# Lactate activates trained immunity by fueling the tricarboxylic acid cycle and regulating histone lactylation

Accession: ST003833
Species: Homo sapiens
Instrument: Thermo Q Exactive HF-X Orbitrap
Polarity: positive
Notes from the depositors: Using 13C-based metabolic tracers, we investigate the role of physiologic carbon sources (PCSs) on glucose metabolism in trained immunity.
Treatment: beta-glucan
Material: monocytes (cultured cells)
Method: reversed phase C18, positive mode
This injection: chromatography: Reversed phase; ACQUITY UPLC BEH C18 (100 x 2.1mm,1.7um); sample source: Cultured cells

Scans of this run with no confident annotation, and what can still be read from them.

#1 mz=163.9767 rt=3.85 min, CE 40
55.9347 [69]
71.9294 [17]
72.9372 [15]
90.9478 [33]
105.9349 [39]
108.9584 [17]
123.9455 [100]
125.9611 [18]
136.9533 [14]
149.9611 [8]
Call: Likely inorganic or metal-containing ion. (p = 0.80)

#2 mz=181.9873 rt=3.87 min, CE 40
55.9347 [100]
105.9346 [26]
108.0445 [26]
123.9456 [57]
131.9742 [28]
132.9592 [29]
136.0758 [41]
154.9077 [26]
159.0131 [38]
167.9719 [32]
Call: Likely inorganic or metal-containing ion. (p = 0.80)

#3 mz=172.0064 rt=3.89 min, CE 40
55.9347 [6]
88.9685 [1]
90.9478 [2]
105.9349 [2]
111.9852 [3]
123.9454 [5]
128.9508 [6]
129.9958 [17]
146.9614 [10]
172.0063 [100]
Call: Likely inorganic or metal-containing ion. (p = 0.80)

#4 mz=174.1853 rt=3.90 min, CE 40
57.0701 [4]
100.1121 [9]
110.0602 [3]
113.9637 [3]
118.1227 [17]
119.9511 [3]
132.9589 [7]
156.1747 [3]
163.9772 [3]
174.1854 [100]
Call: Tentative composition C10H24NO+. (p = 0.80) The spectrum may be mixed.
Candidates, with the chance of each: 2-(dibutylamino)ethanol, CCCCN(CCO)CCCC as [M+H]+: 38%; butyl-diethyl-(2-hydroxyethyl)azanium, CCCC[N+](CC)(CC)CCO as [M]+: 9%; butyl-(2-hydroxybutyl)-dimethylazanium, CCCC[N+](C)(C)CC(O)CC as [M]+: 6%; something else: 47%
Annotated peaks: 57.0701: C4H9+ loss of C6H15NO; 100.1121: C6H14N+ loss of C4H10O; 118.1227: C6H16NO+ loss of C4H8; 156.1747: C10H22N+ loss of H2O; 174.1854: C10H24NO+ precursor

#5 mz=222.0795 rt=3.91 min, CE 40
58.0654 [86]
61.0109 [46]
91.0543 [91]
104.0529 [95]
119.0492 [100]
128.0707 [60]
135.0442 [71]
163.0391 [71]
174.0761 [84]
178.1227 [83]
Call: Tentative composition C8H16NO4S+. (p = 0.88) The spectrum may be mixed.
Candidates for C8H15NO4S [M+H]+, with the chance of each: 2-(ethoxycarbonylamino)-4-methylsulfanylbutanoic acid, CCOC(=O)NC(CCSC)C(=O)O: 8%; N-lactoyl-Methionine, CSCCC(NC(=O)C(C)O)C(=O)O: 5%; 2-[(2-methoxyacetyl)amino]-4-methylsulfanylbutanoic acid, COCC(=O)NC(CCSC)C(=O)O: 4%; something else: 83%
Annotated peaks: 58.0654: C3H8N+ loss of C5H8O4S; 61.0109: C2H5S+ loss of C6H11NO4; 91.0543: C7H7+ loss of CH9NO4S; 104.0529: C4H10NS+ loss of C4H6O4; 119.0492: C8H7O+ loss of H9NO3S; 128.0707: C6H10NO2+ loss of C2H6O2S; 135.0442: C8H7O2+ loss of H9NO2S; 174.0761: C7H12NO4+ loss of CH4S

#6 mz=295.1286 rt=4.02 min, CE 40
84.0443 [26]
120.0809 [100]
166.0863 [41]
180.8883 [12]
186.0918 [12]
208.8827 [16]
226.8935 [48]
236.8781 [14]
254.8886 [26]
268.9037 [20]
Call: Tentatively Glutamylphenylalanine, NC(CCC(=O)NC(Cc1ccccc1)C(=O)O)C(=O)O (C14H18N2O5, [M+H]+). (p = 0.58) The spectrum may be mixed.
Candidates for C14H18N2O5 [M+H]+, with the chance of each: Glutamylphenylalanine, NC(CCC(=O)NC(Cc1ccccc1)C(=O)O)C(=O)O: 58%; something else: 42%
Annotated peaks: 84.0443: C4H6NO+; 120.0809: C8H10N+ loss of C6H9NO5; 166.0863: C9H12NO2+ loss of C5H7NO3; 186.0918: C12H12NO+ loss of C2H7NO4

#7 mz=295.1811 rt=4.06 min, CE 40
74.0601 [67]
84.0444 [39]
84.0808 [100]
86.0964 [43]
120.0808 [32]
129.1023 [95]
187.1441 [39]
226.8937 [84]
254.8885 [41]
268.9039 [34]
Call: Fragments with one fitting formula: 129.1023 C6H13N2O+, 120.0808 C8H10N+, 86.0964 C5H12N+, 84.0808 C5H10N+, 84.0444 C4H6NO+, 74.0601 C3H8NO+. Often a marker: 120.0808 (phenylalanine immonium), 86.0964 (leucine or isoleucine immonium), 84.0808 (lysine or pipecolate immonium); isomers are possible. The spectrum may be mixed.

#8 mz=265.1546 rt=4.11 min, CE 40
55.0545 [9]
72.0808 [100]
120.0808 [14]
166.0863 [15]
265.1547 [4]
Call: [M+H]+ of C14H20N2O3; probably Valylphenylalanine, CC(C)C(N)C(=O)NC(Cc1ccccc1)C(=O)O or a near isomer. (p = 0.77).
Candidates for C14H20N2O3 [M+H]+, with the chance of each: Valylphenylalanine, CC(C)C(N)C(=O)NC(Cc1ccccc1)C(=O)O: 77%; something else: 23%
Annotated peaks: 55.0545: C4H7+; 72.0808: C4H10N+ loss of C10H11NO3; 120.0808: C8H10N+ loss of C6H11NO3; 166.0863: C9H12NO2+ loss of C5H9NO; 265.1547: C14H21N2O3+ precursor
